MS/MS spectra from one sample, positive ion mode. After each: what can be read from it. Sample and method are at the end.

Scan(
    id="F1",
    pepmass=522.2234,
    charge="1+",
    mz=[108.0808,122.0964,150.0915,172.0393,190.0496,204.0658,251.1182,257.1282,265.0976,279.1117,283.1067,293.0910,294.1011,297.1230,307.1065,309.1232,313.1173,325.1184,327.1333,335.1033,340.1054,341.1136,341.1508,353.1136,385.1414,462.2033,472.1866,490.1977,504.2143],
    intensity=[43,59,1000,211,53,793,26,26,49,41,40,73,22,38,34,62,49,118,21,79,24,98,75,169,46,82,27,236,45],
    ann=["C7H10N+","C8H12N+","C9H12NO+","C10H6NO2+","C10H8NO3+","C11H10NO3+","","","C16H13N2O2+","C17H15N2O2+","","C17H13N2O3+","","","","C18H17N2O3+","C17H17N2O4+","C18H17N2O4+","","C19H15N2O4+","","C18H17N2O5+","C19H21N2O4+","C19H17N2O5+","C20H21N2O6+","C26H28N3O5+ (loss of C2H4O2)","","C27H28N3O6+ (loss of CH4O)","C28H30N3O6+ (loss of H2O)"]
)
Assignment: Ion C28H32N3O7+, likely [M+H]+ of C28H31N3O7; structure open. Estimated probability 0.79. It comes off at 7.6 min.

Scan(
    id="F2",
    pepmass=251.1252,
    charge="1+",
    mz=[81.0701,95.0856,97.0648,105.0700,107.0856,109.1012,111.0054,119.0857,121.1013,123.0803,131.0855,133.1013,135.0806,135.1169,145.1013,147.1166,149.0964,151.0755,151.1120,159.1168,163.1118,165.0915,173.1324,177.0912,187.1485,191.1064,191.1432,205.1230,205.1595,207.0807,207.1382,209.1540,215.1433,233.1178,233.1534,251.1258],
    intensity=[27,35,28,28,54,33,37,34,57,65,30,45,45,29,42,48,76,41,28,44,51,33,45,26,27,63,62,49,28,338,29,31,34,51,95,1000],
    ann=["C6H9+","C7H11+","C6H9O+","C8H9+","C8H11+","C8H13+","C3H4NaO3+","C9H11+","C9H13+","C8H11O+","C10H11+","C10H13+","C9H11O+","C10H15+","C11H13+","C11H15+","C10H13O+","C9H11O2+","C10H15O+","C12H15+ (loss of H5NaO4)","C11H15O+ (loss of CH5NaO3)","C10H13O2+ (loss of C2H7NaO2)","","C11H13O2+ (loss of CH7NaO2)","","C12H15O2+ (loss of H5NaO2)","","","","","","","","","","precursor"]
)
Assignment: Ion C12H20NaO4+, likely [M+Na]+ of C12H20O4; structure open. This scan alone may not settle the call. Estimated probability 0.81. It comes off at 7.5 min.

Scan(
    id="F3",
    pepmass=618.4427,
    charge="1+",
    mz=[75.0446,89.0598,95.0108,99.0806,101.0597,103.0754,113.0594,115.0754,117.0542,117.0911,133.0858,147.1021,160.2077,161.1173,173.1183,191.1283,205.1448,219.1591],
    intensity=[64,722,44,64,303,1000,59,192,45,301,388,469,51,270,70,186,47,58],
    ann=["C3H7O2+","C4H9O2+","","C6H11O+","C5H9O2+","C5H11O2+","C6H9O2+","C6H11O2+","C5H9O3+","C6H13O2+","C6H13O3+","C7H15O3+","","C8H17O3+","C9H17O3+","C9H19O4+","","C11H23O4+"]
)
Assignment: Ion C29H64NO12+, likely [M+NH4]+ of C29H60O12; structure open. Class: Organooxygen compounds. Estimated probability 0.81. It comes off at 7.2 min.

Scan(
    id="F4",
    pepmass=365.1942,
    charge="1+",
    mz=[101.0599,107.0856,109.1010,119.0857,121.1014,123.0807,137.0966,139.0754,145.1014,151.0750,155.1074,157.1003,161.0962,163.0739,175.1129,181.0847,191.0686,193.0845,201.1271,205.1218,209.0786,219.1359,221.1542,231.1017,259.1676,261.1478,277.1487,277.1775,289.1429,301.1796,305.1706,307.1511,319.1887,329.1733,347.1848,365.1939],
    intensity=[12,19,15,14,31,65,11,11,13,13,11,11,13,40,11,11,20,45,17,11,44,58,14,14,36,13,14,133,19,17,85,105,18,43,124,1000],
    ann=["C5H9O2+","C8H11+","C8H13+","C9H11+","C9H13+","C8H11O+","C9H13O+","C8H11O2+","C11H13+","C9H11O2+","C9H15O2+","","C11H13O+","C8H12NaO2+","C12H15O+","C8H14NaO3+","C9H12NaO3+","C9H14NaO3+","","C13H17O2+","C9H14NaO4+","C12H20NaO2+","C14H21O2+","","C15H24NaO2+","","","C15H26NaO3+ (loss of C3H4O3)","","","","C15H24NaO5+ (loss of C3H6O)","C17H28NaO4+ (loss of CH2O2)","","C18H28NaO5+ (loss of H2O)","precursor"]
)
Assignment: Tentative composition C18H30NaO6+. This scan alone may not settle the call. Estimated probability 0.81. It comes off at 7.5 min.

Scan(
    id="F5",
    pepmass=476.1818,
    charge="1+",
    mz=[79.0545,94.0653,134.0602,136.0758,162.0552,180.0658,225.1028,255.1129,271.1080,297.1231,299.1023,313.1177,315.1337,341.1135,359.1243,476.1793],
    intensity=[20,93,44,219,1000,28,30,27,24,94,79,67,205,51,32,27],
    ann=["","C6H8N+","C8H8NO+","C8H10NO+","C9H8NO2+","","","","","C17H17N2O3+","C16H15N2O4+","C17H17N2O4+","C17H19N2O4+","C18H17N2O5+","","precursor"]
)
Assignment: Tentative composition C26H26N3O6+. Estimated probability 0.53. It comes off at 7.2 min.

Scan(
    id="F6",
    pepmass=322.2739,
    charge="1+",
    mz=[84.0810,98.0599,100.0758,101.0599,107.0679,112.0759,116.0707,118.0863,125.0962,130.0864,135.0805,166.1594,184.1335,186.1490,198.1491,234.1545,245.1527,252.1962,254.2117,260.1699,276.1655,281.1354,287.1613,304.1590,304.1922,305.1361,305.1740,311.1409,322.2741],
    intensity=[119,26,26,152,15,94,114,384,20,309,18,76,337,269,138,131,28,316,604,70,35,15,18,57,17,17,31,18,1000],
    ann=["C5H10N+","C5H8NO+","C5H10NO+","C5H9O2+","","C6H10NO+","C5H10NO2+","C5H12NO2+","","C6H12NO2+","","C11H20N+","C10H18NO2+","C10H20NO2+","C11H20NO2+","","","C15H26NO2+ (loss of C5H10)","C15H28NO2+ (loss of C5H8)","","","","","","","","","","precursor"]
)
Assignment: Ion C20H36NO2+, likely [M+H]+ of C20H35NO2; structure open. Estimated probability 0.88. It comes off at 7.3 min.

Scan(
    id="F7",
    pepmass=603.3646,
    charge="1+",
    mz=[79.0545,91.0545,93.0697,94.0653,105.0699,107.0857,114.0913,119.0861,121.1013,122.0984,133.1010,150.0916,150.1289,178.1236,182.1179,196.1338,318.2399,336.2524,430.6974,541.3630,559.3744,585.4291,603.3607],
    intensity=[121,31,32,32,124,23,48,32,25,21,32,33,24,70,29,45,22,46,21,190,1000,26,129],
    ann=["C6H7+","","","","C8H9+","","C6H12NO+","","","","","","","C11H16NO+","","C11H18NO2+","","C20H34NO3+","","C32H49N2O5+ (loss of CH2O3)","C32H51N2O6+ (loss of CO2)","","precursor"]
)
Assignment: Tentative composition C33H51N2O8+. Another ion of the same compound would help confirm this. Estimated probability 0.56. It comes off at 7.4 min.

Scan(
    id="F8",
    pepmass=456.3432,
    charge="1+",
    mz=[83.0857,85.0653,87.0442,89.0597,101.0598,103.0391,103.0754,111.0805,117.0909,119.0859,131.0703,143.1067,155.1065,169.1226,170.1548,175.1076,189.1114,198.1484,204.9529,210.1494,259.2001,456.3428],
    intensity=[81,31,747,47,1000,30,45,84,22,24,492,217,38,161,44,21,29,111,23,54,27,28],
    ann=["C6H11+","","C4H7O2+","","C5H9O2+","","C5H11O2+","C7H11O+","","","C6H11O3+","C8H15O2+","","C10H17O2+","C10H20NO+","","","C11H20NO2+","","C12H20NO2+","","precursor"]
)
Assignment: The ion is C24H46N3O5+. This scan alone may not settle the call. Estimated probability 0.97. It comes off at 7.2 min.

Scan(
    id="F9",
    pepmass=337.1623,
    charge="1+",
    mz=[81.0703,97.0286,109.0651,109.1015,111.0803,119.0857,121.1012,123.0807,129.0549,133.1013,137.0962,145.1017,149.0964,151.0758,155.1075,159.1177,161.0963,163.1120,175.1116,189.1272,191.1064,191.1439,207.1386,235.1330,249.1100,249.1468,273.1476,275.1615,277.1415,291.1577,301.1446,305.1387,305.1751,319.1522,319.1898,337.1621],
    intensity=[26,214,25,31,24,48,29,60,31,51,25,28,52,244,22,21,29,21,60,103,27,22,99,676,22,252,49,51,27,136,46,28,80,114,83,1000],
    ann=["","C5H5O2+","","C8H13+","","C9H11+","C9H13+","C8H11O+","C6H9O3+","C10H13+","","C11H13+","C10H13O+","C9H11O2+","","","C11H13O+","","C12H15O+","C13H17O+","C12H15O2+","","C13H19O2+","C14H19O3+","","C13H22NaO3+ (loss of C3H4O3)","C15H22NaO3+ (loss of CH2O2 + H2O)","C15H24NaO3+ (loss of CH2O3)","C14H22NaO4+ (loss of C2H4O2)","C15H24NaO4+ (loss of CH2O2)","","","","C16H24NaO5+ (loss of H2O)","","precursor"]
)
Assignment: Ion C16H26NaO6+, likely [M+Na]+ of C16H26O6; structure open. Estimated probability 0.78. It comes off at 7.2 min.

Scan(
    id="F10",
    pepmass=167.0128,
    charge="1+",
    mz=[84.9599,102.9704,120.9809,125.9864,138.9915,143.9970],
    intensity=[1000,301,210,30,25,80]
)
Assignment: Reads as inorganic or metal-containing ion. Estimated probability 0.80. It comes off at 7.5 min.

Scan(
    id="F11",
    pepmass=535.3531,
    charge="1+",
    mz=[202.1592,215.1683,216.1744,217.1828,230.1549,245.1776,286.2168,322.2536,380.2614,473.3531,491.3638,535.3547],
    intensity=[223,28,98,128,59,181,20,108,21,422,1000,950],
    ann=["C14H20N+","","C15H22N+","C15H23N+•","C15H20NO+","C16H23NO+•","","C23H32N+","","C32H45N2O+ (loss of CH2O3)","C32H47N2O2+ (loss of CO2)","precursor"]
)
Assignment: Tentative composition C33H47N2O4+. Estimated probability 0.53. It comes off at 7.4 min.

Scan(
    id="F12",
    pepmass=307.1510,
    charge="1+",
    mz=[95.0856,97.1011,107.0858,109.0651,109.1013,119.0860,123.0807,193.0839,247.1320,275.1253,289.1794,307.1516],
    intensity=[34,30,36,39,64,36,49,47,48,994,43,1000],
    ann=["","","","","C8H13+","","C8H11O+","C9H14NaO3+","","C14H20NaO4+ (loss of CH4O)","","precursor"]
)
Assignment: Ion C15H24NaO5+, likely [M+Na]+ of C15H24O5; structure open. This scan alone may not settle the call. Estimated probability 0.89. It comes off at 7.6 min.

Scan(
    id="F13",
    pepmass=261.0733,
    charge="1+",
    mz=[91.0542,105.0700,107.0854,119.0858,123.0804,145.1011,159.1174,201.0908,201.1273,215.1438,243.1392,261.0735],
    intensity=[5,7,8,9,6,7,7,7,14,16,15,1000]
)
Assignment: Tentative composition C12H14NaO5+. This scan alone may not settle the call. It comes off at 7.6 min.

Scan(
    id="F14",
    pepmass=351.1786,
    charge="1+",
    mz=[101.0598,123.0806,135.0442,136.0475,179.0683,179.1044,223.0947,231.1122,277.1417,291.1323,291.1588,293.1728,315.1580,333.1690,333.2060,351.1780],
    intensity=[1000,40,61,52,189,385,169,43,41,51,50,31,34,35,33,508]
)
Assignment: By mass alone: 101.0598 C5H9O2+. It comes off at 7.2 min.

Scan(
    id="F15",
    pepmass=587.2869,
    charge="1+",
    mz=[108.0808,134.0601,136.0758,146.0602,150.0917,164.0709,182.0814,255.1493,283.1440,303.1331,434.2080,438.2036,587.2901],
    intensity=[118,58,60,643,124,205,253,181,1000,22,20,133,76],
    ann=["C7H10N+","C8H8NO+","C8H10NO+","C9H8NO+","C9H12NO+","C9H10NO2+","C9H12NO3+","C16H19N2O+","C17H19N2O2+","","","C24H28N3O5+","precursor"]
)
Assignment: Ion C33H39N4O6+, likely [M+H]+ of C33H38N4O6; structure open. Class: Tetrapyrroles and derivatives. Estimated probability 0.87. It comes off at 7.6 min.
Ranked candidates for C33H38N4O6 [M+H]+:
- 12% C=CC1=C(C)C(Cc2[nH]c(C3CC(=O)c4c3[nH]c(Cc3[nH]c(C=O)c(C)c3CCO)c4C)c(CCC(=O)O)c2C)NC1=O
- 88% other

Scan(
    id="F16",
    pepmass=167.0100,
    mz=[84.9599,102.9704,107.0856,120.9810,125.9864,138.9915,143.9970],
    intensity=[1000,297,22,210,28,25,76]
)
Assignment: Likely calcium adduct ion: CaC3H8N2O2Na+. Estimated probability 0.86. It comes off at 7.3 min.

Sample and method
Sample origin: Pseudo-nitzschia galaxiae
Acquired on: Q-Exactive
Study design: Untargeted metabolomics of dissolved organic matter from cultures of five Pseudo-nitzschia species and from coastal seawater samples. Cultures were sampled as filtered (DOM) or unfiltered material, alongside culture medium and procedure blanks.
Extract: filtered (DOM)
Material: culture dissolved organic matter
Project: Pseudonitzschia Metabolomes
Tags: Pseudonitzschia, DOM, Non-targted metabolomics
